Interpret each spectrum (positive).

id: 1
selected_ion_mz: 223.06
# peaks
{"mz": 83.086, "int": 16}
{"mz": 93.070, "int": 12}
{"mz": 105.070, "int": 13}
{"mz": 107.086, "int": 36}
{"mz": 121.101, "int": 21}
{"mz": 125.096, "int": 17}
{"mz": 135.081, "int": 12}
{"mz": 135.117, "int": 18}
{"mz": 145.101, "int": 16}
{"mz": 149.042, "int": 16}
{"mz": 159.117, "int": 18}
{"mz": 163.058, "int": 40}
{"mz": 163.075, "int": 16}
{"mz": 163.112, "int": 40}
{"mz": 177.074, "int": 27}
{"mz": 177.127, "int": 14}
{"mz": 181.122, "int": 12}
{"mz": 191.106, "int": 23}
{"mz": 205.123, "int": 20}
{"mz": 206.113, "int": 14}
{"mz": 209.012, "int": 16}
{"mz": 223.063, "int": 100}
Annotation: Small ions: 135.081 C9H11O+, 105.070 C8H9+, 93.070 C7H9+. Formula: undetermined. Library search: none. RT = 8.3 min

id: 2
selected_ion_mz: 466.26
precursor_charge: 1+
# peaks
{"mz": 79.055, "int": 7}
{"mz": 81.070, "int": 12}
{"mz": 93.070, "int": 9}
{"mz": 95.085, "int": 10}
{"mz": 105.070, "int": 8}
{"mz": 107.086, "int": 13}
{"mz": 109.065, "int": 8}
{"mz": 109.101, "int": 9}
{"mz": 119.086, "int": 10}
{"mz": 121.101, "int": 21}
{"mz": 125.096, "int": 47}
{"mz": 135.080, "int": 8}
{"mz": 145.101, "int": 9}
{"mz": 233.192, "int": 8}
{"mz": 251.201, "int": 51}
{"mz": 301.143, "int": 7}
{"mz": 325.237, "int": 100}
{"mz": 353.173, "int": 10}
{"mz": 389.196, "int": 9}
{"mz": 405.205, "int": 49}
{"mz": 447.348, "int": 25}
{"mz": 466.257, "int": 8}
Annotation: Small ions: 145.101 C11H13+, 125.096 C8H13O+, 121.101 C9H13+, 119.086 C9H11+, 109.101 C8H13+, 109.065 C7H9O+, 107.086 C8H11+, 105.070 C8H9+, 95.085 C7H11+, 93.070 C7H9+, 81.070 C6H9+, 79.055 C6H7+. Formula: undetermined. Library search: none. RT = 8.4 min

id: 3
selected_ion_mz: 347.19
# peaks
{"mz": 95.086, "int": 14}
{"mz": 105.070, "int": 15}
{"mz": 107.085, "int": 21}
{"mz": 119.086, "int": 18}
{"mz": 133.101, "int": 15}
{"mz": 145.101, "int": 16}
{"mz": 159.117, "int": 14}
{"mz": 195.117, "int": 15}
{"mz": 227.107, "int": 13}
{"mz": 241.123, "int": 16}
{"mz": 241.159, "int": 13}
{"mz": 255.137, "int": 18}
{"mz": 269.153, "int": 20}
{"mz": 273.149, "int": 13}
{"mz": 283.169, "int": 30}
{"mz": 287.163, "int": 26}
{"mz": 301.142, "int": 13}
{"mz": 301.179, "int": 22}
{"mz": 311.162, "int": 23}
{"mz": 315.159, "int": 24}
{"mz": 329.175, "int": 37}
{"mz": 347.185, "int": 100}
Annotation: Likely calcium adduct ion: CaC16H34NO2Cl+. RT = 8.4 min

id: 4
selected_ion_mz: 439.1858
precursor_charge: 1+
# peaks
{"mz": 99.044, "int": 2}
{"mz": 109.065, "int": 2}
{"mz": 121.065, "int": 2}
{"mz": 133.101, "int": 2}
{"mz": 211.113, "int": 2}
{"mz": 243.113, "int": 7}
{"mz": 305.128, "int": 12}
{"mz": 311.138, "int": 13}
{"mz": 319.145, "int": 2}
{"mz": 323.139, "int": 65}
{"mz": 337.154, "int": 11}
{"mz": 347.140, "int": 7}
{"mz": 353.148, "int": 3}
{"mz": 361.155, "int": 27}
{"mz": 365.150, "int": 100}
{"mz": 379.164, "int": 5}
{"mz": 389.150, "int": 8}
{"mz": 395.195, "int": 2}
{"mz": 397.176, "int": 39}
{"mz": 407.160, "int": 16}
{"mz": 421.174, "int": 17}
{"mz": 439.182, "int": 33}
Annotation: Formula: undetermined. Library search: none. RT = 8.5 min

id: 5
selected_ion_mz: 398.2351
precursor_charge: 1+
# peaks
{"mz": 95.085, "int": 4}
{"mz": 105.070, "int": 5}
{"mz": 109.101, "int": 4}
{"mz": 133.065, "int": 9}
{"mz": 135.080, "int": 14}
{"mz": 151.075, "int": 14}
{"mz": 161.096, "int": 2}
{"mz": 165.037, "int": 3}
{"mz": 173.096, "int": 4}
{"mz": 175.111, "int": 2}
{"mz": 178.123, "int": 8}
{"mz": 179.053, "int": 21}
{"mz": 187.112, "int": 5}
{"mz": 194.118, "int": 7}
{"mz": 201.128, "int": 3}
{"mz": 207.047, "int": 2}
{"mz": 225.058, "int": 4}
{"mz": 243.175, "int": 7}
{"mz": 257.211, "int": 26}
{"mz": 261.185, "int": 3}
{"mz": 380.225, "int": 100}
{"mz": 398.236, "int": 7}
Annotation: Small ions: 135.080 C9H11O+. Formula: undetermined. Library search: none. RT = 8.6 min

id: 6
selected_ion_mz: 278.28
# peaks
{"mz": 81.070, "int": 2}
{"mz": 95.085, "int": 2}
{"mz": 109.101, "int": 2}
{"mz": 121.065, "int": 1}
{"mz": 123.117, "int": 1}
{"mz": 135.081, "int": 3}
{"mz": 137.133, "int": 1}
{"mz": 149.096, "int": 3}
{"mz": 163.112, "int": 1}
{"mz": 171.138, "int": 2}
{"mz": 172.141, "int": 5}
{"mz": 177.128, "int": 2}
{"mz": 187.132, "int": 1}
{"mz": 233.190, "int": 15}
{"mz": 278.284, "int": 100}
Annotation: Formula: undetermined. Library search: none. RT = 8.7 min

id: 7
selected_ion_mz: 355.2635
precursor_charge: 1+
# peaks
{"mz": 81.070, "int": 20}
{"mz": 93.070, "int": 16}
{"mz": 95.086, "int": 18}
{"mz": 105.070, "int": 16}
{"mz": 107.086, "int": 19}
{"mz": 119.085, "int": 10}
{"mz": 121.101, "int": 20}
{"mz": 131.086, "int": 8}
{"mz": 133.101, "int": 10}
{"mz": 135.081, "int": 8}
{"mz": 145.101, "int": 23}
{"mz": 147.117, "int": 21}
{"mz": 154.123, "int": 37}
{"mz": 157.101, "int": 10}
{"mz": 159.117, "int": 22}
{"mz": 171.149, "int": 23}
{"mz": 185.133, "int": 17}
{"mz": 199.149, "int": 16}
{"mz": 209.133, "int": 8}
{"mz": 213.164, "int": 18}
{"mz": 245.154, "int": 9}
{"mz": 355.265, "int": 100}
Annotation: Small ions: 159.117 C12H15+, 157.101 C12H13+, 154.123 C9H16NO+, 147.117 C11H15+, 145.101 C11H13+, 135.081 C9H11O+, 133.101 C10H13+, 131.086 C10H11+, 121.101 C9H13+, 119.085 C9H11+, 107.086 C8H11+, 105.070 C8H9+, 95.086 C7H11+, 93.070 C7H9+, 81.070 C6H9+. Formula: undetermined. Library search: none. RT = 8.8 min

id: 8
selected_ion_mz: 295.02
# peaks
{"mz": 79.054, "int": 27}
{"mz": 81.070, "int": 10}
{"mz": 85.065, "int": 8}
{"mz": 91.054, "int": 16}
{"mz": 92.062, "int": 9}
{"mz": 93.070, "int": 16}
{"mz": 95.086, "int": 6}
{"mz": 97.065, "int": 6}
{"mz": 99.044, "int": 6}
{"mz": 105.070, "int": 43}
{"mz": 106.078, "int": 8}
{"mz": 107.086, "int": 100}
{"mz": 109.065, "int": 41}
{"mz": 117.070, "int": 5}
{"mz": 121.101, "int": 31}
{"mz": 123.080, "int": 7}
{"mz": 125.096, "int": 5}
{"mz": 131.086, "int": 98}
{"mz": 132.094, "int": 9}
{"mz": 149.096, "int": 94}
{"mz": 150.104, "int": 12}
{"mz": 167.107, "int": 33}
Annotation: Small ions: 109.065 C7H9O+, 99.044 C5H7O2+, 97.065 C6H9O+, 93.070 C7H9+, 91.054 C7H7+, 85.065 C5H9O+, 81.070 C6H9+, 79.054 C6H7+. Possible markers: 91.054 (benzyl or tropylium). Formula: undetermined. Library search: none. RT = 9.1 min

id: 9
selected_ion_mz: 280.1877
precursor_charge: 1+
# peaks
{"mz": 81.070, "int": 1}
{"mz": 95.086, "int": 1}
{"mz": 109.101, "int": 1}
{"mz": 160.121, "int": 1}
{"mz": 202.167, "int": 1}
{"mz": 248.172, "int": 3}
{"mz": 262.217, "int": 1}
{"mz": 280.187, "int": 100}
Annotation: Small ions: 109.101 C8H13+, 95.086 C7H11+, 81.070 C6H9+. Formula: undetermined. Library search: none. RT = 9.2 min

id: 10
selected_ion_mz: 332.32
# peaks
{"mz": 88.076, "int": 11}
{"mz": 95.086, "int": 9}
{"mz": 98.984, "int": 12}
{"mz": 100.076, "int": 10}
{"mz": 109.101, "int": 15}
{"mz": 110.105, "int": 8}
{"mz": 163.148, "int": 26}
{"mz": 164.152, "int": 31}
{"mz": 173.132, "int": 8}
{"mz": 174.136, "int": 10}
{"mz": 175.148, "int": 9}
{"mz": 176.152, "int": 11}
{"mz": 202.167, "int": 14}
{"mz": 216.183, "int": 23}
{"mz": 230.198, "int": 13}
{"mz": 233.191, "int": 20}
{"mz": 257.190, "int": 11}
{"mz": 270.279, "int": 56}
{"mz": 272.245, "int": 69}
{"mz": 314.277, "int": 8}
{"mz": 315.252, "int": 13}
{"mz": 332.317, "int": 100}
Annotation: Small ions: 109.101 C8H13+, 100.076 C5H10NO+, 95.086 C7H11+, 88.076 C4H10NO+. Formula: undetermined. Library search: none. RT = 9.4 min

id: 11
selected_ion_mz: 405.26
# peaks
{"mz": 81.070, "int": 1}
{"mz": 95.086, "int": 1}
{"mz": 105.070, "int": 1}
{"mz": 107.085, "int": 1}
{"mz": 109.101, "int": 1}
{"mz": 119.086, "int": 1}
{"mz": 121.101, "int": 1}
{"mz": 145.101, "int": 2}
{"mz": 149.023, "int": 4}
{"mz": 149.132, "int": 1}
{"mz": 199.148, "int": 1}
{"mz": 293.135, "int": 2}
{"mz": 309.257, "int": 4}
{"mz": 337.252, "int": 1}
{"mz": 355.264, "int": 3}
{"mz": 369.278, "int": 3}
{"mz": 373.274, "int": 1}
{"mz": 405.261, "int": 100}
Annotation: Small ions: 149.132 C11H17+, 145.101 C11H13+, 121.101 C9H13+, 119.086 C9H11+, 109.101 C8H13+, 107.085 C8H11+, 105.070 C8H9+, 95.086 C7H11+, 81.070 C6H9+. Formula: undetermined. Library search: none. RT = 10.4 min

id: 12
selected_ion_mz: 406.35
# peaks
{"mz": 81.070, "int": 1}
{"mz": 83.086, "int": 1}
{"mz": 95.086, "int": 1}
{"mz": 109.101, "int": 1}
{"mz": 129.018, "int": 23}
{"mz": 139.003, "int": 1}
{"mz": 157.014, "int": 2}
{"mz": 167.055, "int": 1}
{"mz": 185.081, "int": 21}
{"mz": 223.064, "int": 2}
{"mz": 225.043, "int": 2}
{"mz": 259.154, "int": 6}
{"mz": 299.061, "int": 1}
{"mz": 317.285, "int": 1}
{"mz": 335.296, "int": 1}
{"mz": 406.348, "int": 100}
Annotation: Small ions: 157.014 C6H5O5+, 95.086 C7H11+, 81.070 C6H9+. Formula: undetermined. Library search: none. RT = 10.5 min

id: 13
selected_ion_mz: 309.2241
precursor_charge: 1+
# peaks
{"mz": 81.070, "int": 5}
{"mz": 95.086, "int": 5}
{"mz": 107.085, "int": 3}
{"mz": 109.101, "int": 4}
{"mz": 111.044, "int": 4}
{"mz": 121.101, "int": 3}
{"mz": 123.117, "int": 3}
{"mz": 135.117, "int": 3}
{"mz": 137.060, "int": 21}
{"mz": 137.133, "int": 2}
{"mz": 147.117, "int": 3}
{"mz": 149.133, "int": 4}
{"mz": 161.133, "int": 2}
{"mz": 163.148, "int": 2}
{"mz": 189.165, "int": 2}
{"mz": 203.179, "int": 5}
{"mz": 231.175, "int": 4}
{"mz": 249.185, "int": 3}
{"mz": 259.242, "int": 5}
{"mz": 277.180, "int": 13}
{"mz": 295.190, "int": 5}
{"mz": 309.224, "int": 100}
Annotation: Small ions: 163.148 C12H19+, 161.133 C12H17+, 149.133 C11H17+, 147.117 C11H15+, 137.133 C10H17+, 135.117 C10H15+, 123.117 C9H15+, 121.101 C9H13+, 109.101 C8H13+, 107.085 C8H11+, 95.086 C7H11+, 81.070 C6H9+. Formula: undetermined. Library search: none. RT = 10.7 min

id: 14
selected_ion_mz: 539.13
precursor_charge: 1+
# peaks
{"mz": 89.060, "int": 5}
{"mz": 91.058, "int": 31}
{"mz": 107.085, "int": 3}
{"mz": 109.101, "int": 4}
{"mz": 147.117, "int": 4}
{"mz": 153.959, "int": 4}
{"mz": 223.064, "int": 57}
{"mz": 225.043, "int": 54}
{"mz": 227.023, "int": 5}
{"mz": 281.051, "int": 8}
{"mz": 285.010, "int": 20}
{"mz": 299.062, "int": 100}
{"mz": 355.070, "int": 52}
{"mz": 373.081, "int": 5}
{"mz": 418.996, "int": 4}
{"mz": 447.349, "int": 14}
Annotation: Likely siloxane background ion. RT = 10.7 min

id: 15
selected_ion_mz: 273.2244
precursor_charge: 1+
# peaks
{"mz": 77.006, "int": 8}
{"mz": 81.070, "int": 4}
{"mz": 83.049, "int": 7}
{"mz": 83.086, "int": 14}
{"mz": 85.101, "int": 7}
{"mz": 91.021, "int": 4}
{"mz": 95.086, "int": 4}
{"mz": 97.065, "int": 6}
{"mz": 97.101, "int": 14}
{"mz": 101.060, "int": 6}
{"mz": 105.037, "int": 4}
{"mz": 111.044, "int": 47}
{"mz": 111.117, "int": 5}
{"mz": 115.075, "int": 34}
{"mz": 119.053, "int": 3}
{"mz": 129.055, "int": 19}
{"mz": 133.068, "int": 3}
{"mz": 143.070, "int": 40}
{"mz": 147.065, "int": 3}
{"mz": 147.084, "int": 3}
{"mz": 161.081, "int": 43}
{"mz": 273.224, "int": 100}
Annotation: Small ions: 111.117 C8H15+, 97.101 C7H13+, 85.101 C6H13+, 83.086 C6H11+. Formula: undetermined. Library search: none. RT = 10.7 min

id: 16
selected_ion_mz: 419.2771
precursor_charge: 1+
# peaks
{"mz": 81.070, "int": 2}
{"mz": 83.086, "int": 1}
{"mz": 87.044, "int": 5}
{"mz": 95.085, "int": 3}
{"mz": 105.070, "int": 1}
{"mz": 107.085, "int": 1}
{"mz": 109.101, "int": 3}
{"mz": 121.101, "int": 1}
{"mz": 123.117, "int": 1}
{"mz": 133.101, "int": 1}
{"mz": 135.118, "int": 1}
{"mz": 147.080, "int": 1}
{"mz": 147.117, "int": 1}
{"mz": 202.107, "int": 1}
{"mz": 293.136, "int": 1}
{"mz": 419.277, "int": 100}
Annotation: Small ions: 147.117 C11H15+, 133.101 C10H13+, 123.117 C9H15+, 121.101 C9H13+, 109.101 C8H13+, 107.085 C8H11+, 105.070 C8H9+, 95.085 C7H11+, 87.044 C4H7O2+, 83.086 C6H11+, 81.070 C6H9+. Formula: undetermined. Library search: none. RT = 10.7 min

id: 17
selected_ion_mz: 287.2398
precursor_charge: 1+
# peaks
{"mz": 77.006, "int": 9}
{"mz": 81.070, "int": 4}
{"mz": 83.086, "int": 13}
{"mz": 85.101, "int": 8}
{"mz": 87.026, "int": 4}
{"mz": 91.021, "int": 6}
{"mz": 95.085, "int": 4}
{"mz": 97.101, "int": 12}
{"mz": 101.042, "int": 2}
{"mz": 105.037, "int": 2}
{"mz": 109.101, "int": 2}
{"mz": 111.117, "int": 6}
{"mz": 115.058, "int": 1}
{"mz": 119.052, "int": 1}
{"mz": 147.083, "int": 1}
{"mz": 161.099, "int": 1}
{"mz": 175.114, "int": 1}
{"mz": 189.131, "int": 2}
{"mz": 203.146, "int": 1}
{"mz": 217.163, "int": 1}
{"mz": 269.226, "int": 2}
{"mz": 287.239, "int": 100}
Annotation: Small ions: 111.117 C8H15+, 97.101 C7H13+, 85.101 C6H13+, 83.086 C6H11+, 81.070 C6H9+. Formula: undetermined. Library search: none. RT = 11.0 min

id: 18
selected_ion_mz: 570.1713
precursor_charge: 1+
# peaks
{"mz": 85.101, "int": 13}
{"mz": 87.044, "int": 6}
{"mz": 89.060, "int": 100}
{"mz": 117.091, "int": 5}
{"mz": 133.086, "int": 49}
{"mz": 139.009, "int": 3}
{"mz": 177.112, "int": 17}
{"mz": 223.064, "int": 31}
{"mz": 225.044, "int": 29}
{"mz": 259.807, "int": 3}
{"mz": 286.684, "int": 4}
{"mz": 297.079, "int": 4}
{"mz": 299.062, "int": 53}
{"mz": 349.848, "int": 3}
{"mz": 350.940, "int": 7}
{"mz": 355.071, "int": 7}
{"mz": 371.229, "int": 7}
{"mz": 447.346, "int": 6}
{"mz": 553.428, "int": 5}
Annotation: Small ions: 133.086 C6H13O3+, 89.060 C4H9O2+, 87.044 C4H7O2+, 85.101 C6H13+. Possible markers: 133.086 (polyethylene glycol unit), 89.060 (polyethylene glycol unit). Formula: undetermined. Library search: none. RT = 11.0 min

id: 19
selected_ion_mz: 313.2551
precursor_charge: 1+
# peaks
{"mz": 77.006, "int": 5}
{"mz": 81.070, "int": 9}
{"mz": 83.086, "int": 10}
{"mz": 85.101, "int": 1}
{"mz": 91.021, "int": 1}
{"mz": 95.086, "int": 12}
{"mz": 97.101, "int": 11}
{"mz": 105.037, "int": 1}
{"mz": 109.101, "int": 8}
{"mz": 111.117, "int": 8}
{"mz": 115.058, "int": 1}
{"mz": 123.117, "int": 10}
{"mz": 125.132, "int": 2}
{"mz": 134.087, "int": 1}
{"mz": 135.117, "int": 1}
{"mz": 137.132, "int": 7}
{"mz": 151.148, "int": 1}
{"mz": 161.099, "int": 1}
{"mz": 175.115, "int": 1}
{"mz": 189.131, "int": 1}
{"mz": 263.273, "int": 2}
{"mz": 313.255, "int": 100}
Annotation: Small ions: 151.148 C11H19+, 137.132 C10H17+, 125.132 C9H17+, 123.117 C9H15+, 111.117 C8H15+, 109.101 C8H13+, 97.101 C7H13+, 95.086 C7H11+, 85.101 C6H13+, 83.086 C6H11+, 81.070 C6H9+. Formula: undetermined. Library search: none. RT = 11.1 min

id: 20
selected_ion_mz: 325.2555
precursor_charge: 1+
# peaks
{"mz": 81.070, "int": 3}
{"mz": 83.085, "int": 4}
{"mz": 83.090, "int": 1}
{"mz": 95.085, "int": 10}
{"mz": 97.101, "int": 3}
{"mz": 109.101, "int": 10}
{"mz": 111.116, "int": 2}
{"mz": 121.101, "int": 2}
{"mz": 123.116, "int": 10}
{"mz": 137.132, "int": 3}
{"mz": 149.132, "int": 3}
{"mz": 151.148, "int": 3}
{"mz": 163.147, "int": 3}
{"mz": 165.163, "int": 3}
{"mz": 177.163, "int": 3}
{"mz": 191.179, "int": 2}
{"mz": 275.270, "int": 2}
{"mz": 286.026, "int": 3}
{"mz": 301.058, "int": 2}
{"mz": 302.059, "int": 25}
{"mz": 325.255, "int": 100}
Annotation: Small ions: 165.163 C12H21+, 151.148 C11H19+, 123.116 C9H15+, 121.101 C9H13+, 111.116 C8H15+, 109.101 C8H13+, 97.101 C7H13+, 95.085 C7H11+, 83.085 C6H11+, 81.070 C6H9+. Formula: undetermined. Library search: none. RT = 11.1 min

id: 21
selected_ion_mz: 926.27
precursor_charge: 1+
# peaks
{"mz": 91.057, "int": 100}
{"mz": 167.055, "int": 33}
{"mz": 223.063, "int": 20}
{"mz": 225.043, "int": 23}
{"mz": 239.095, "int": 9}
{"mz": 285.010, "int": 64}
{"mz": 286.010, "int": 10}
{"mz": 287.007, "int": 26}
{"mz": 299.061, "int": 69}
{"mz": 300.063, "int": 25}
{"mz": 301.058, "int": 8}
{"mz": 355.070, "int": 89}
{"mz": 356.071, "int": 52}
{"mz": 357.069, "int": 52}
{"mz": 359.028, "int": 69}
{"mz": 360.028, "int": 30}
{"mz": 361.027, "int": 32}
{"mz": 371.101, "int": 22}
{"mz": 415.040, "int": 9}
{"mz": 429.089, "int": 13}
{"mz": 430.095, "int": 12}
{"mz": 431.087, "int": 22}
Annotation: Likely siloxane background ion. RT = 11.2 min

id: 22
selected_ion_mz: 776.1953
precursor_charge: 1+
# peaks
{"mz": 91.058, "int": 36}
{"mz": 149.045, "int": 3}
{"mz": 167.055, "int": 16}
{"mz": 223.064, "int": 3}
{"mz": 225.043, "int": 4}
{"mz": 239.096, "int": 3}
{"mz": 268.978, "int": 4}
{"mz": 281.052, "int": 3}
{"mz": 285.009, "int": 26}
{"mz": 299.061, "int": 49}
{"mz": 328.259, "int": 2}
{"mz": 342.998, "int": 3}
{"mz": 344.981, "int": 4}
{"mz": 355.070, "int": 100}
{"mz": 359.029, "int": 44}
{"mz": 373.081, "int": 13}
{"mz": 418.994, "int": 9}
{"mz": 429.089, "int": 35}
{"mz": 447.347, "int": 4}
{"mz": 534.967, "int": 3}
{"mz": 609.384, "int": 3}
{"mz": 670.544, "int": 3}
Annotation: Likely siloxane background ion. RT = 11.3 min

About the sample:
Source given for the study: environmental samples
Instrument: Q Exactive
Preparation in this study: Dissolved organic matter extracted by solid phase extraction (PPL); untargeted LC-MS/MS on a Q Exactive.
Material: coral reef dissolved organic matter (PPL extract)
Extract: solid phase extraction PPL
Setting: coral reef incubation experiment
Study: Coral reef DOM - REACTOME Hawaii 2017
Tags: Coral, Incubation, Marine DOM
